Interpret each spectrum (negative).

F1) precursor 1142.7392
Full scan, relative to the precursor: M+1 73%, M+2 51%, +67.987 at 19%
strong (>30%): 1142.736 [C58H109ClNO18- precursor] 1106.756 782.656 [C46H88NO8-] 221.068 [C8H13O7-] 179.055 161.046 [C6H9O5-] 143.035 [C6H7O4-] 101.024 [C4H5O3-] 89.024 [C3H5O3-]
medium (5-30%): 946.949 756.297 727.430 725.716 119.035 [C4H7O4-] 113.024
ID: Tentative composition C58H109ClNO18-. tR 746 s. CE 25.

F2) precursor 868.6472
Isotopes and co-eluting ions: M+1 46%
strong (>30%): 808.626 [C47H87NO7P- (C2H4O2 lost)] 335.297 [C22H39O2-] 303.234 [C20H31O2-]
medium (5-30%): 522.394 [C27H57NO6P-] 259.245 [C19H31-]
weak (<5%): 490.333 279.235
ID: C49H91NO9P-; most likely C48H90NO7P as [M+HCOO]-. No structure assigned. Likely class: Glycerophospholipids. tR 747 s. CE 25.

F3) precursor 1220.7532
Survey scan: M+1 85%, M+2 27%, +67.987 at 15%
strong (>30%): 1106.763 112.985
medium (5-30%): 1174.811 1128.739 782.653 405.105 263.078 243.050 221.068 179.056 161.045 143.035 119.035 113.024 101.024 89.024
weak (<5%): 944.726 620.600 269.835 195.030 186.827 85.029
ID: Composition C60H109F3NO20-; not identified further. This ion alone may not settle the call. tR 747 s. CE 25.

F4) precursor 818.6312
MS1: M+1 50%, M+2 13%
strong (>30%): 758.610 [C43H85NO7P- (C2H4O2 lost)] 281.250 [C18H33O2-]
medium (5-30%): 494.363 [C25H53NO6P-]
weak (<5%): 309.281 [C20H37O2-]
ID: Tentatively the lipid PC O-36:1 (C44H88NO7P, [M+HCOO]-). tR 747 s. CE 25.

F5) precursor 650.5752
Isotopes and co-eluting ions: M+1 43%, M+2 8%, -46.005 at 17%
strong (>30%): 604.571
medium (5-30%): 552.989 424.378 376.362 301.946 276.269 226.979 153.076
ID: Composition C40H76NO5-; not identified further. tR 748 s. CE 25.

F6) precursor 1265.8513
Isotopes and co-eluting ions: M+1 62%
strong (>30%): 290.089 [C11H16NO8-] 87.008 [C3H3O3-]
medium (5-30%): 1265.848 [C65H121N2O21- precursor] 682.210 625.867 126.056 [C6H8NO2-]
ID: C65H121N2O21-; most likely C65H122N2O21 as [M-H]-. No structure assigned. tR 750 s. CE 25.
Possible structures for C65H122N2O21 [M-H]- (probability): GM3 d18:0/24:0, CCCCCCCCCCCCCCCCCCCCCCCC(=O)NC(COC1OC(CO)C(OC2OC(CO)C(O)C(OC3(C(=O)O)CC(O)C(NC(C)=O)C(C(O)C(O)CO)O3)C2O)C(O)C1O)C(O)CCCCCCCCCCCCCCC: 0.16; GM3 d20:0/22:0, CCCCCCCCCCCCCCCCCCCCCC(=O)NC(COC1OC(CO)C(OC2OC(CO)C(O)C(OC3(C(=O)O)CC(O)C(NC(C)=O)C(C(O)C(O)CO)O3)C2O)C(O)C1O)C(O)CCCCCCCCCCCCCCCCC: 0.15; other: 0.69

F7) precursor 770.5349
strong (>30%): 307.265 [C20H35O2-] 283.265 [C18H35O2-] 255.234 [C16H31O2-]
medium (5-30%): 702.547 [C39H77NO7P- (CHNaO2 lost)] 480.312 [C23H47NO7P-] 309.281 [C20H37O2-] 281.250 [C18H33O2-]
weak (<5%): 464.317 140.011
ID: Likely the lipid PE O-34:1 (C39H78NO7P, [M-H+HCOONa]-). This ion alone may not settle the call. The spectrum may be mixed. tR 751 s. CE 25.

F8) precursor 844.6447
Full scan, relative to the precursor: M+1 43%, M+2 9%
strong (>30%): 784.629 335.297 [C22H39O2-]
medium (5-30%): 466.332 [C23H49NO6P-] 309.281 [C20H37O2-] 307.265 [C20H35O2-] 281.250 [C18H33O2-]
ID: Tentatively the lipid PC O-38:2 (C46H90NO7P, [M+HCOO]-). tR 752 s. CE 25.

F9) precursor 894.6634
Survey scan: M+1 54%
strong (>30%): 834.642 [C49H89NO7P- (C2H4O2 lost)] 329.250 [C22H33O2-]
medium (5-30%): 522.396 285.259 [C21H33-]
weak (<5%): 504.387 303.235
ID: Tentatively the lipid PC O-42:5 (C50H92NO7P, [M+HCOO]-). tR 752 s. CE 25.

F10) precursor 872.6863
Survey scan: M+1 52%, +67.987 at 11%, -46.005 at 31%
strong (>30%): 826.680 [C48H92NO9- (CH2O2 lost)] 664.627 [C42H82NO4-] 420.385 [C27H50NO2-] 321.281 [C21H37O2-] 179.056 [C6H11O6-] 119.034 113.024 [C5H5O3-] 101.024 89.024
medium (5-30%): 812.629 [C46H86NO10- (C3H8O lost)] 804.589 408.386 [C26H50NO2-] 365.343 [C24H45O2-] 357.282 [C24H37O2-] 335.298 283.265 [C18H35O2-] 281.249 [C18H33O2-] 267.234 [C17H31O2-] 161.045 [C6H9O5-] 143.035 [C6H7O4-] 131.035 [C5H7O4-] 112.985
ID: Composition C49H94NO11-; not identified further. tR 752 s. CE 25.

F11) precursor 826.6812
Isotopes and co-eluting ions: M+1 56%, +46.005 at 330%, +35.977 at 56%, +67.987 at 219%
strong (>30%): 758.575 664.627 [C42H82NO4-] 420.385 [C27H50NO2-] 295.265 [C19H35O2-] 281.250 [C18H33O2-] 119.034 [C4H7O4-] 113.024 [C5H5O3-] 101.024 89.024
medium (5-30%): 826.682 [C48H92NO9- precursor] 408.387 [C26H50NO2-] 365.344 [C24H45O2-] 301.952 297.281 [C19H37O2-] 283.264 267.233 [C17H31O2-] 179.056 [C6H11O6-] 161.045 [C6H9O5-] 143.035 [C6H7O4-] 131.034 96.959
weak (<5%): 309.281 [C20H37O2-]
ID: Composition C48H92NO9-; not identified further. tR 753 s. CE 25.

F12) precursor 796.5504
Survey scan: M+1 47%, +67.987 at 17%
strong (>30%): 728.563 [C41H79NO7P- (CHNaO2 lost)] 281.250 [C18H33O2-]
medium (5-30%): 464.317 [C23H47NO6P-] 333.282 [C22H37O2-] 309.281 [C20H37O2-] 283.265 [C18H35O2-]
weak (<5%): 446.305
ID: Likely the lipid PE O-36:2 (C41H80NO7P, [M-H+HCOONa]-). This ion alone may not settle the call. tR 755 s. CE 25.

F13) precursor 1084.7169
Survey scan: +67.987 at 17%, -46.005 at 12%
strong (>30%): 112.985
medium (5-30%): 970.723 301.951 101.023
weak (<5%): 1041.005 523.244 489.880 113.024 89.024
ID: Tentative composition C56H103NNaO17-. This ion alone may not settle the call. tR 755 s. CE 25.

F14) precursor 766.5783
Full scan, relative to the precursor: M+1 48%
strong (>30%): 333.283 319.266 [C21H35O2-]
medium (5-30%): 766.577 [C44H81NO7P- precursor] 464.318 305.250 [C20H33O2-] 303.236 283.265 [C18H35O2-]
weak (<5%): 478.343 115.995
ID: C44H81NO7P-; most likely C44H82NO7P as [M-H]-. No structure assigned. tR 757 s. CE 25.

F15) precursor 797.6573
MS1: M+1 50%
strong (>30%): 797.657 [C46H90N2O6P- precursor] 168.043 [C4H11NO4P-]
medium (5-30%): 78.958
weak (<5%): 281.250
ID: Likely the lipid SM 41:2;O2 (C46H91N2O6P, [M-H]-). tR 759 s. CE 25.

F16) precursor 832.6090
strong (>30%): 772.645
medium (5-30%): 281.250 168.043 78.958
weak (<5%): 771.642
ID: Composition C45H87NO10P-; not identified further. A better scan would help confirm this. Much of the strong signal is not assigned to this ion. The spectrum may be mixed. tR 761 s. CE 25.

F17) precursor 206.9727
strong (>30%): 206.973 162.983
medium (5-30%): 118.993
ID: Likely inorganic or metal-containing ion. tR 761 s. CE 25.

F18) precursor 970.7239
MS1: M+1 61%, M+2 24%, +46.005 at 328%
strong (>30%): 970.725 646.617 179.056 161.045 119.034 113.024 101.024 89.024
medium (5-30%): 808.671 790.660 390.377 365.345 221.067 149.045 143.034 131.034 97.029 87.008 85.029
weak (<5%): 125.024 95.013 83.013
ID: Composition C54H100NO13-; not identified further. tR 762 s. CE 25.

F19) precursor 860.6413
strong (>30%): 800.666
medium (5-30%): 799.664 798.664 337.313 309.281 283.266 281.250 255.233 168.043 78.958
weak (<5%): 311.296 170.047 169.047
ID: Tentative composition C47H91NO10P-. The spectrum may be mixed. tR 763 s. CE 25.

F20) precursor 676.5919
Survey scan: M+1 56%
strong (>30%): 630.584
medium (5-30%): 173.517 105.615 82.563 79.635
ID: Tentative composition C42H78NO5-. A better scan would help confirm this. Much of the strong signal is not assigned to this ion. tR 763 s. CE 25.

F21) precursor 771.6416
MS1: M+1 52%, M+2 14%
strong (>30%): 771.642 [C44H88N2O6P- precursor] 168.043 [C4H11NO4P-]
medium (5-30%): 78.958
ID: Likely the lipid SM 39:1;O2 (C44H89N2O6P, [M-H]-). tR 767 s. CE 25.

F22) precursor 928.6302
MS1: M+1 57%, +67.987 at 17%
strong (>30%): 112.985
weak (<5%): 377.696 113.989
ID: Tentative composition C48H92NNaO12P-. This ion alone may not settle the call. tR 771 s. CE 25.

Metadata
Sample origin: Homo sapiens
MS platform: ABI Sciex 6600 TripleTOF
Material: Cultured cells
Strain: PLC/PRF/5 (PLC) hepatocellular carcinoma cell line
Genotype: wild type
Sample: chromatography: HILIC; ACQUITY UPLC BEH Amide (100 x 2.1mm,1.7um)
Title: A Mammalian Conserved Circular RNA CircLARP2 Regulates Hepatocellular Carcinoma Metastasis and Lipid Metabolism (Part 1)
